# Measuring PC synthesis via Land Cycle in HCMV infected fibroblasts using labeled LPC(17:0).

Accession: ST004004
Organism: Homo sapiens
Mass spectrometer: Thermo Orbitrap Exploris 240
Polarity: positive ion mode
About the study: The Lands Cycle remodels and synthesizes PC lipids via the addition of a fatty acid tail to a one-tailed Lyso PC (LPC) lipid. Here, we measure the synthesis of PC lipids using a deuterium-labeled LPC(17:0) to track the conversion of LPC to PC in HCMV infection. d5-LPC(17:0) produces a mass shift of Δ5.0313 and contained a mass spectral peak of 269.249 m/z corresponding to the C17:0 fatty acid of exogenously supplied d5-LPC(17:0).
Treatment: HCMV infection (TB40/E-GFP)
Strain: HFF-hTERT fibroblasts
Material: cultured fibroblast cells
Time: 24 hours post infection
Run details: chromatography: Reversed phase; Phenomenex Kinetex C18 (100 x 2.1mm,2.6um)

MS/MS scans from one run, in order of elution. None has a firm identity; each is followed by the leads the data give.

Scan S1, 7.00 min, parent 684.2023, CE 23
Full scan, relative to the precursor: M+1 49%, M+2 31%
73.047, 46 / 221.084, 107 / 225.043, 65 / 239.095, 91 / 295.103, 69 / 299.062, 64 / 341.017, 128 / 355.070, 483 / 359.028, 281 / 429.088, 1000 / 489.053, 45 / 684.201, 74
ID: Likely siloxane background ion.

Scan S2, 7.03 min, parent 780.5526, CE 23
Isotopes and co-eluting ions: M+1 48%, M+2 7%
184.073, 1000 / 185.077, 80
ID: C44H79NO8P+; most likely C44H78NO8P as [M+H]+. No structure assigned.
Peaks: 184.073: C5H15NO4P+

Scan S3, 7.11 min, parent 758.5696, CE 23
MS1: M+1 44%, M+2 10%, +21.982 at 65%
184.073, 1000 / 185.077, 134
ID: Tentatively the lipid PC 34:2 (C42H80NO8P, [M+H]+).
Peaks: 184.073: C5H15NO4P+

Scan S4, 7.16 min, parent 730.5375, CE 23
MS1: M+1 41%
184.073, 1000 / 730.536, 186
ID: C40H77NO8P+; most likely C40H76NO8P as [M+H]+. No structure assigned. This scan alone may not settle the call.
Peaks: 184.073: C5H15NO4P+ | 730.536: C40H77NO8P+ precursor

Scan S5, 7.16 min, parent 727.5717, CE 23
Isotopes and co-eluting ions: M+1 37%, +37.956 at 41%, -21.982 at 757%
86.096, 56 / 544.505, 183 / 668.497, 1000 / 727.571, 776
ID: C39H81N2NaO6P+; most likely C39H81N2O6P as [M+Na]+. No structure assigned.
Peaks: 86.096: C5H12N+ | 544.505: C34H67NNaO2+ (C5H14NO4P lost) | 668.497: C36H72NNaO6P+ (C3H9N lost) | 727.571: C39H81N2NaO6P+ precursor

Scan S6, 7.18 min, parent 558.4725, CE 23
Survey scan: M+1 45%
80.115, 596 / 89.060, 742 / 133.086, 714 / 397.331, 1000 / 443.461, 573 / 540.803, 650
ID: Best ion formula, uncertain: C32H64NO6+.
Peaks: 397.331: C24H45O4+ (C8H19NO2 lost)

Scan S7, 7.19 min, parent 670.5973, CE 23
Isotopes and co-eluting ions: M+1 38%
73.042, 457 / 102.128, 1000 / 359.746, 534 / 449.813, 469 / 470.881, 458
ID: Best ion formula, uncertain: C40H80NO6+. Some main peaks are unassigned, so the spectrum may be mixed.

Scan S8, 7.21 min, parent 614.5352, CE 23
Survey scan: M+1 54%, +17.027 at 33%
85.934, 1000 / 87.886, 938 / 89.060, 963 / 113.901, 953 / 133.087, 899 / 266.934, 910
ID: Ion formula C36H72NO6+; adduct and structure open. This scan alone may not settle the call. Some main peaks are unassigned, so the spectrum may be mixed.

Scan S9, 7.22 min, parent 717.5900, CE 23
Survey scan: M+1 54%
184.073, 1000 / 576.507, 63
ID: Likely the lipid SM 35:1;O2 (C40H81N2O6P, [M+H]+).
Peaks: 184.073: C5H15NO4P+

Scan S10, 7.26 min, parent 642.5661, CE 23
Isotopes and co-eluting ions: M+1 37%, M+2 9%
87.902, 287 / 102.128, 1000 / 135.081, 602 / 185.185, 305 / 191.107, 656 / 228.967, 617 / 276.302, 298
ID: Best ion formula, uncertain: C38H76NO6+. This scan alone may not settle the call.
Peaks: 102.128: C6H16N+ | 135.081: C9H11O+ | 191.107: C12H15O2+

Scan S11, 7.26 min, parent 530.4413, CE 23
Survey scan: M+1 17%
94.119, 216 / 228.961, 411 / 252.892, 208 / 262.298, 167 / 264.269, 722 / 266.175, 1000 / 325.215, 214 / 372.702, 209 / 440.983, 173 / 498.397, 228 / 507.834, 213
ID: Best ion formula, uncertain: C30H60NO6+. This scan alone may not settle the call. Some main peaks are unassigned, so the spectrum may be mixed.

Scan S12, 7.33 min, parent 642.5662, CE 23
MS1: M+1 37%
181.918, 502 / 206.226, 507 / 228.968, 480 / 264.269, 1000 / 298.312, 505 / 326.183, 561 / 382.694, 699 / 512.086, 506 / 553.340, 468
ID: Best ion formula, uncertain: C38H76NO6+. Some main peaks are unassigned, so the spectrum may be mixed.

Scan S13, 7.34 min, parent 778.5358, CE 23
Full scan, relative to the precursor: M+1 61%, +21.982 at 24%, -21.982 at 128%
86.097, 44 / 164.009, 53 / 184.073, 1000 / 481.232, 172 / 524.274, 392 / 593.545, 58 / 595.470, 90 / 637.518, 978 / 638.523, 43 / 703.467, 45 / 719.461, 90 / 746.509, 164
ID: Ion formula C44H77NO8P+; adduct and structure open. This scan alone may not settle the call.
Peaks: 86.097: C5H12N+ | 184.073: C5H15NO4P+ | 637.518: C42H69O4+ (C2H8NO4P lost)

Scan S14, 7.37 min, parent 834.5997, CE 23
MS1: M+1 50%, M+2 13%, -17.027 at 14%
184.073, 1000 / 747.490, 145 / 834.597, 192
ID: C48H85NO8P+; most likely C48H84NO8P as [M+H]+. No structure assigned.
Peaks: 184.073: C5H15NO4P+ | 834.597: C48H85NO8P+ precursor

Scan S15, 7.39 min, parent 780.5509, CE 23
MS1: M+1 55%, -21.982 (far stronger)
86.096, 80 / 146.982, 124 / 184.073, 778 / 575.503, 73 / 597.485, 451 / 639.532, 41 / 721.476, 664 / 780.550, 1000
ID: Best ion formula, uncertain: C42H80NNaO8P+.
Peaks: 86.096: C5H12N+ | 146.982: C2H5NaO4P+ | 575.503: C37H67O4+ | 639.532: C40H72NaO4+ (C2H8NO4P lost) | 721.476: C39H71NaO8P+ (C3H9N lost) | 780.550: C42H80NNaO8P+ precursor
